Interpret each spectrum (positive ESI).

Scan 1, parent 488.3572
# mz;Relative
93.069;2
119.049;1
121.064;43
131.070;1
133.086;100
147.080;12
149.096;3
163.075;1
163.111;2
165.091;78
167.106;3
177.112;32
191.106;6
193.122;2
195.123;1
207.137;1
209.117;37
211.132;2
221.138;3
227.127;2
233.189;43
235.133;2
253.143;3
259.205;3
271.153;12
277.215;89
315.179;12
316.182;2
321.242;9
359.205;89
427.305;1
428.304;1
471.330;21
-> Small ions: 133.086 C6H13O3+, 121.064 C8H9O+. Possible markers: 133.086 (polyethylene glycol unit). RT 8.8 min.

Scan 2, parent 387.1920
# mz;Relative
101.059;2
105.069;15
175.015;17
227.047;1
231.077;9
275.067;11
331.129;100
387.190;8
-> Small ions: 105.069 C8H9+. RT 8.8 min.

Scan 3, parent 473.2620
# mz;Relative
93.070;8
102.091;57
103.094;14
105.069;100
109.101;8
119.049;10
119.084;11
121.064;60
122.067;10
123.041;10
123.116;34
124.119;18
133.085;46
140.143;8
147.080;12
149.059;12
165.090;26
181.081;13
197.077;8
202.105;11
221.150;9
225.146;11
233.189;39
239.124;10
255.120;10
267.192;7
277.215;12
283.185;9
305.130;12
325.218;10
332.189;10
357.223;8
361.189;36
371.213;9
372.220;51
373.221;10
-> Small ions: 140.143 C9H18N+, 123.116 C9H15+, 105.069 C8H9+. RT 8.9 min.

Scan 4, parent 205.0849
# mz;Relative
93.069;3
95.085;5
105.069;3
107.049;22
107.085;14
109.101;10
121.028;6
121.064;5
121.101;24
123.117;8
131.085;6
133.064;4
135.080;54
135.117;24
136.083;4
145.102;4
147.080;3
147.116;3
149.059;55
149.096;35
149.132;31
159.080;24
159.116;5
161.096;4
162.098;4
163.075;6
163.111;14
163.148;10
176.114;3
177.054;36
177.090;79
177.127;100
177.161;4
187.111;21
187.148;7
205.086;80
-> Small ions: 149.096 C10H13O+, 135.080 C9H11O+, 121.101 C9H13+. RT 9.0 min.

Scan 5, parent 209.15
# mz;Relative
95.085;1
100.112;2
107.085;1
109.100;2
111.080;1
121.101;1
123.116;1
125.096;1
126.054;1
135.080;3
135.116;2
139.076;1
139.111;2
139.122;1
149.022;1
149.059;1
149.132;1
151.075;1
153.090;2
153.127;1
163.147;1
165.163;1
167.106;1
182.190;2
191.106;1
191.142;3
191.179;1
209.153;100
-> Small ions: 135.116 C10H15+, 135.080 C9H11O+, 100.112 C6H14N+. RT 9.0 min.

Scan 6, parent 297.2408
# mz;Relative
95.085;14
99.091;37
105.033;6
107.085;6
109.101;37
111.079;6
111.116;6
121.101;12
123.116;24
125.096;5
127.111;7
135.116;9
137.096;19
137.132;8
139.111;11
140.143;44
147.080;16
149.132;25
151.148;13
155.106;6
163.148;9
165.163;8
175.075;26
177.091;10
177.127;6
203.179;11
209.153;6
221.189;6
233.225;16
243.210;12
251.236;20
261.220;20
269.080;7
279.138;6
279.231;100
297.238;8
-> Small ions: 149.132 C11H17+, 123.116 C9H15+, 109.101 C8H13+. RT 9.1 min.

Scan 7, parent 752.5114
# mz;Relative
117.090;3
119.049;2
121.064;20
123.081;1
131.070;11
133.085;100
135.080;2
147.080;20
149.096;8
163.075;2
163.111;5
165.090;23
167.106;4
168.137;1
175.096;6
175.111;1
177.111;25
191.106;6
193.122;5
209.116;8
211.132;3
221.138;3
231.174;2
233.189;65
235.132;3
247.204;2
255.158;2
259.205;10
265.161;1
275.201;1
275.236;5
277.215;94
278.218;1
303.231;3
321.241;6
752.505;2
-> Small ions: 133.085 C6H13O3+, 131.070 C6H11O3+, 121.064 C8H9O+. Possible markers: 133.085 (polyethylene glycol unit). RT 9.2 min.

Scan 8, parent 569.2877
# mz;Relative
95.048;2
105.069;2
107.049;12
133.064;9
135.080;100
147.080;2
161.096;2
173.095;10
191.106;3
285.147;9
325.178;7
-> Small ions: 135.080 C9H11O+. RT 9.2 min.

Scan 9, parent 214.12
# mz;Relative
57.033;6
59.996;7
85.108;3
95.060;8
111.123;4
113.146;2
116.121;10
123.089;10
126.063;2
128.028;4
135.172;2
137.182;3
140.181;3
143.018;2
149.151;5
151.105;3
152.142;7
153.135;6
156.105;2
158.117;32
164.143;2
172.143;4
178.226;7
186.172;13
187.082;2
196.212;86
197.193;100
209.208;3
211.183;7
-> Small ions: 158.117 C8H16NO2+, 95.060 C5H7N2+, 57.033 C3H5O+. RT 9.2 min.

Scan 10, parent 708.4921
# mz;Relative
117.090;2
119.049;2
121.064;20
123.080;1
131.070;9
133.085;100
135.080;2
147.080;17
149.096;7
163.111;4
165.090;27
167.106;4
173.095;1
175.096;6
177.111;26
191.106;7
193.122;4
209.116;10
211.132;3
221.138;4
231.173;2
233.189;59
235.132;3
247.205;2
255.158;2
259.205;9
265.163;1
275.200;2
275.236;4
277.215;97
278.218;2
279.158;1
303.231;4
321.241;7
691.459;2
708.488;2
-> Small ions: 133.085 C6H13O3+, 131.070 C6H11O3+, 121.064 C8H9O+. Possible markers: 133.085 (polyethylene glycol unit). RT 9.3 min.

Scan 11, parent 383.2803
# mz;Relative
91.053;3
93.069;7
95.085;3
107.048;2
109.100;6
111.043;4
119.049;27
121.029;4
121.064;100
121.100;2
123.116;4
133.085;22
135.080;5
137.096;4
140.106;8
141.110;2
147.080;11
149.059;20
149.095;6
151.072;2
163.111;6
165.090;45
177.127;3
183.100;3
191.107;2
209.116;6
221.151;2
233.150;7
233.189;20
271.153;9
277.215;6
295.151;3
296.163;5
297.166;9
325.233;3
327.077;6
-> Small ions: 140.106 C8H14NO+, 109.100 C8H13+, 93.069 C7H9+. RT 9.3 min.

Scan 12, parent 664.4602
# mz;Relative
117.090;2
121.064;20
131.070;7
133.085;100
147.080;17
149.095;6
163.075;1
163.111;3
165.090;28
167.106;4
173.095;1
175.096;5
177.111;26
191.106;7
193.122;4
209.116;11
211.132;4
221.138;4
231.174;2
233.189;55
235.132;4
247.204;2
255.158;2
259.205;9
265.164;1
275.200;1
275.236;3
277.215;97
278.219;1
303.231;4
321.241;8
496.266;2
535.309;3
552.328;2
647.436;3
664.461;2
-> Small ions: 133.085 C6H13O3+, 131.070 C6H11O3+, 121.064 C8H9O+. Possible markers: 133.085 (polyethylene glycol unit). RT 9.4 min.

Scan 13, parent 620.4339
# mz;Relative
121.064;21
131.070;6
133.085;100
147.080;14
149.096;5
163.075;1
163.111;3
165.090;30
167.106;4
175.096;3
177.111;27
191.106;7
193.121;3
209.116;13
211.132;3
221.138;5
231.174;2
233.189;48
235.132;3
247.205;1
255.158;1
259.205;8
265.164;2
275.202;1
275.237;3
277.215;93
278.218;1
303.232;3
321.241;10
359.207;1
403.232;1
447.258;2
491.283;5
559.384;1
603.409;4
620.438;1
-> Small ions: 133.085 C6H13O3+, 131.070 C6H11O3+, 121.064 C8H9O+. Possible markers: 133.085 (polyethylene glycol unit). RT 9.5 min.

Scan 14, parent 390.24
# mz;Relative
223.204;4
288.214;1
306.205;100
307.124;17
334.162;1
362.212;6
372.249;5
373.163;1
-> Not annotated. RT 9.5 min.

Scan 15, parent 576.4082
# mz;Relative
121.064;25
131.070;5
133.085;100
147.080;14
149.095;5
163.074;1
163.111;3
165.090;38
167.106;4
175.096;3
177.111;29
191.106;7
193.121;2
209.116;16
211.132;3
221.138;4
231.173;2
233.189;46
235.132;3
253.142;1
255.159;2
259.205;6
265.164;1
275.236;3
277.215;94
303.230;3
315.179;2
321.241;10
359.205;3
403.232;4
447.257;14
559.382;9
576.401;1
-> Small ions: 133.085 C6H13O3+, 131.070 C6H11O3+, 121.064 C8H9O+. Possible markers: 133.085 (polyethylene glycol unit). RT 9.6 min.

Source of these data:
Sample origin: Homo sapiens
Acquired on: LTQ Orbitrap Velos
Extract: MPLEx chloroform phase (lipids)
Method: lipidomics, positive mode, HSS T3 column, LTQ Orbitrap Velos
Time: 24 h
Treatment: mock infection
Material: primary human microvascular endothelial cells
Project: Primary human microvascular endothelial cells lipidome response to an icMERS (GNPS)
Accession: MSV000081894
